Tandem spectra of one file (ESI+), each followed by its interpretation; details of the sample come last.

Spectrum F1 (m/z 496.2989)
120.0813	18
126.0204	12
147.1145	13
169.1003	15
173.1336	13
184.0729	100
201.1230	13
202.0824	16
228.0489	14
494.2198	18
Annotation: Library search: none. No confident formula. Low-mass fragments fit 169.1003 C13H13+, 120.0813 C8H10N+. RT 132 s.

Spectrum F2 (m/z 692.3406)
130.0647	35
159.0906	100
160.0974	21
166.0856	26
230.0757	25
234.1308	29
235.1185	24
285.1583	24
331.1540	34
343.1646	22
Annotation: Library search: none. No confident formula. Low-mass fragments fit 160.0974 C7H14NO3+, 159.0906 C10H11N2+, 130.0647 C9H8N+. RT 133 s.

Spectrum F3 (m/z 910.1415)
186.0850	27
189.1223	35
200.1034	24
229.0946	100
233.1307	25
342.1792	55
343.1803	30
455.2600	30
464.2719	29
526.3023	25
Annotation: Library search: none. No confident formula. RT 138 s.

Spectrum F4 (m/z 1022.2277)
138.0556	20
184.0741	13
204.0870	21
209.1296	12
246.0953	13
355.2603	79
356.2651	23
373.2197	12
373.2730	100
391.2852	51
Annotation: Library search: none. No confident formula. Low-mass fragments fit 138.0556 C7H8NO2+. RT 152 s.

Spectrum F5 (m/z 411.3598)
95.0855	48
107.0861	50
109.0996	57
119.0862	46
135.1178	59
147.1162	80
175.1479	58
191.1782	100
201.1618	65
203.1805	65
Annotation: Likely formula C29H46O ([M+H]+, ion C29H47O+). Confidence 0.82. RT 341 s.
Candidates for C29H46O [M+H]+, with the chance of each: CC1(C)CCC2CCC3(C)C(=CCC4C5(C)CCC(=O)C(C)(C)C5CCC43C)C2C1: 29% | CC1CCC2(C)CCC3(C)C(=CCC4C5(C)CCC(=O)C(C)C5CCC43C)C2C1C: 3% | something else: 68%
Annotated peaks: 191.1782: C14H23+ | 175.1479: C13H19+ | 147.1162: C11H15+ | 119.0862: C9H11+ | 107.0861: C8H11+ | 95.0855: C7H11+

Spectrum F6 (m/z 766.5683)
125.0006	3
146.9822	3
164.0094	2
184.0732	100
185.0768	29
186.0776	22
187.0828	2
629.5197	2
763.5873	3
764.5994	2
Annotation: Ion formula probably C44H81NO7P+. Class: Glycerophospholipids. This scan alone may not settle the call. Confidence 0.86. RT 437 s.
Annotated peaks: 184.0732: C5H15NO4P+

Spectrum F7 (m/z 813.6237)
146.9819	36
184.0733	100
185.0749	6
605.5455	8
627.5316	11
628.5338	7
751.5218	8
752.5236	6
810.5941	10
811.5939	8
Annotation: Tentatively the lipid PC 38:3 (C46H86NO8P, [M+H]+). The selected precursor is its M+1 isotope peak. Confidence 0.54. RT 481 s.

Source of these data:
Organism: Mus musculus
MS platform: impact
Study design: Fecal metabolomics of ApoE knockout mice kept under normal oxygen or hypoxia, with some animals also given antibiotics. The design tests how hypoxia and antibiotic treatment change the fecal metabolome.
Genotype: ApoE knockout
Material: feces
Project: ApoE-Knockout Mice Hypoxia Antibiotics
Tags: Fecal, Mouse, Hypoxia
